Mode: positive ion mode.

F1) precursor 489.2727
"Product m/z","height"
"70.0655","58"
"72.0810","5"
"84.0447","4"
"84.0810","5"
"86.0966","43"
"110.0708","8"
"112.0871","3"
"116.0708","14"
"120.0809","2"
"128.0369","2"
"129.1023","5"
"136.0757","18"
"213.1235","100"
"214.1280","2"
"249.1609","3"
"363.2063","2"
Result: Low-mass fragments fit 129.1023 C6H13N2O+, 116.0708 C5H10NO2+, 110.0708 C5H8N3+, 86.0966 C5H12N+, 84.0810 C5H10N+, 72.0810 C4H10N+, 70.0655 C4H8N+. Formula: undetermined. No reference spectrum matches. tR 139 s.

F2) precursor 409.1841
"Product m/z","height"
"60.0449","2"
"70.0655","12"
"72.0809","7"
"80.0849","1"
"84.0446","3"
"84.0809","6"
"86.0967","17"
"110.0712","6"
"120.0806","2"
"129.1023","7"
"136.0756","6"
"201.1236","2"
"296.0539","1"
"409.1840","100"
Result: Low-mass fragments fit 129.1023 C6H13N2O+, 120.0806 C8H10N+, 110.0712 C5H8N3+, 86.0967 C5H12N+, 84.0809 C5H10N+, 84.0446 C4H6NO+, 72.0809 C4H10N+, 70.0655 C4H8N+, 60.0449 C2H6NO+. Candidate ion formulas, none certain: C17H25N6O6+ (score 0.11, explains 92%). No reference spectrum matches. tR 135 s.

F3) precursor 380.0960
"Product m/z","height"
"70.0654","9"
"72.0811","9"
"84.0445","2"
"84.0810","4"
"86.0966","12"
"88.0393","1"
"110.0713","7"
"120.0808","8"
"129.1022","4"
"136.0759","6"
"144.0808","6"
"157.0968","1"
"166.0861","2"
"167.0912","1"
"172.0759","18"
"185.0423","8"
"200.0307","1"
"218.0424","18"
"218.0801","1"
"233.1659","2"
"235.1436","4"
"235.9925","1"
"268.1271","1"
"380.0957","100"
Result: Mass differences fit C6H10O5 to 218.0424. Low-mass fragments fit 144.0808 C10H10N+, 136.0759 C8H10NO+, 120.0808 C8H10N+, 110.0713 C5H8N3+, 86.0966 C5H12N+, 84.0810 C5H10N+, 84.0445 C4H6NO+, 72.0811 C4H10N+, 70.0654 C4H8N+. Formula: undetermined. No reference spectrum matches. tR 136 s.

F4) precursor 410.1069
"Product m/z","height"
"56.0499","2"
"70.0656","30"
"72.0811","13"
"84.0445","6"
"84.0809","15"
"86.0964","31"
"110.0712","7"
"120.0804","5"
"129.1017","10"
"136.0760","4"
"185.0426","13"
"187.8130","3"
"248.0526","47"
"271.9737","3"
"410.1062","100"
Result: Mass differences fit C6H10O5 to 248.0526. Low-mass fragments fit 136.0760 C8H10NO+, 120.0804 C8H10N+, 110.0712 C5H8N3+, 86.0964 C5H12N+, 84.0809 C5H10N+, 84.0445 C4H6NO+, 72.0811 C4H10N+, 70.0656 C4H8N+. Candidate ion formulas, none certain: C23H16N5OS+ (score 0.24, explains 92%). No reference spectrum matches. tR 138 s.

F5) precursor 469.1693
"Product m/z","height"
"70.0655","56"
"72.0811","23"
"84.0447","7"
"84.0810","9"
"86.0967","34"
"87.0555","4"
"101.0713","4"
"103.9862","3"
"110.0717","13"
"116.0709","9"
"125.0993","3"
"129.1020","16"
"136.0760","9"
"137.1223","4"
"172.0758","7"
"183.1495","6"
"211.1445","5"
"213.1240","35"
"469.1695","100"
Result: Low-mass fragments fit 136.0760 C8H10NO+, 116.0709 C5H10NO2+, 101.0713 C4H9N2O+, 87.0555 C3H7N2O+, 86.0967 C5H12N+, 84.0810 C5H10N+, 84.0447 C4H6NO+, 72.0811 C4H10N+, 70.0655 C4H8N+. Formula: undetermined. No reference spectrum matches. tR 139 s.

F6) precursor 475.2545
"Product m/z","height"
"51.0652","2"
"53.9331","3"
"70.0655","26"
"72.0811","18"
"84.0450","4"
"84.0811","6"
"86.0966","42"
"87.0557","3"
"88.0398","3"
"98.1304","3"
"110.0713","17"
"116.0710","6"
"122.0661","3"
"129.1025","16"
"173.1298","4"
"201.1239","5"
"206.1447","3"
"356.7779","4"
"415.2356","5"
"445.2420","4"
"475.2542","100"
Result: Low-mass fragments fit 129.1025 C6H13N2O+, 116.0710 C5H10NO2+, 110.0713 C5H8N3+, 88.0398 C3H6NO2+, 87.0557 C3H7N2O+, 86.0966 C5H12N+, 84.0811 C5H10N+, 84.0450 C4H6NO+, 72.0811 C4H10N+, 70.0655 C4H8N+. Formula: undetermined. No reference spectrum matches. tR 138 s.

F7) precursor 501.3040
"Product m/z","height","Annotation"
"70.0654","54","C4H8N+"
"72.0812","41","C4H10N+"
"84.0446","16","C4H6NO+"
"84.0809","7","C5H10N+"
"86.0966","100","C5H12N+"
"101.0709","7","C4H9N2O+"
"110.0713","17","C5H8N3+"
"129.1022","13","C6H13N2O+"
"130.0504","12","C5H8NO3+"
"131.1180","11","C6H15N2O+"
"147.0766","16","C5H11N2O3+"
"156.0774","7","C6H10N3O2+"
"157.1351","7",""
"177.0538","7",""
"242.1506","15","C11H20N3O3+"
"260.1606","10","C11H22N3O4+"
Result: Ion formula probably C22H41N6O7+. tR 137 s.

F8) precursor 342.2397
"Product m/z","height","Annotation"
"50.0215","2",""
"56.0499","2",""
"70.0655","41","C4H8N+"
"72.0810","23","C4H10N+"
"84.0445","6","C4H6NO+"
"84.0809","19","C5H10N+"
"86.0966","100","C5H12N+"
"110.0715","17","C5H8N3+"
"116.0707","56","C5H10NO2+"
"129.1023","21","C6H13N2O+"
"199.1810","30","C11H23N2O+ (C6H9NO3 lost)"
"227.1768","12","C12H23N2O2+ (C5H9NO2 lost)"
"305.7902","3",""
Result: Tentatively Ile-Ile-Pro, CCC(C)C(N)C(=O)NC(C(=O)N1CCCC1C(=O)O)C(C)CC or a related isomer (C17H31N3O4, [M+H]+). Class: Carboxylic acids and derivatives. tR 139 s.
Ranked candidates for C17H31N3O4 [M+H]+: Ile-Ile-Pro, CCC(C)C(N)C(=O)NC(C(=O)N1CCCC1C(=O)O)C(C)CC, p=0.25; Ile-Leu-Pro, CCC(C)C(N)C(=O)NC(CC(C)C)C(=O)N1CCCC1C(=O)O, p=0.08; Leu-Ile-Pro, CCC(C)C(NC(=O)C(N)CC(C)C)C(=O)N1CCCC1C(=O)O, p=0.05; Leu-Leu-Pro, CC(C)CC(N)C(=O)NC(CC(C)C)C(=O)N1CCCC1C(=O)O, p=0.05; not listed, p=0.57

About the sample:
Sample origin: Mus musculus
Acquired on: Q Exactive
Sample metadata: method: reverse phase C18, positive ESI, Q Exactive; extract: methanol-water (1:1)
Study: ABX 3D Mouse Plates 1-16
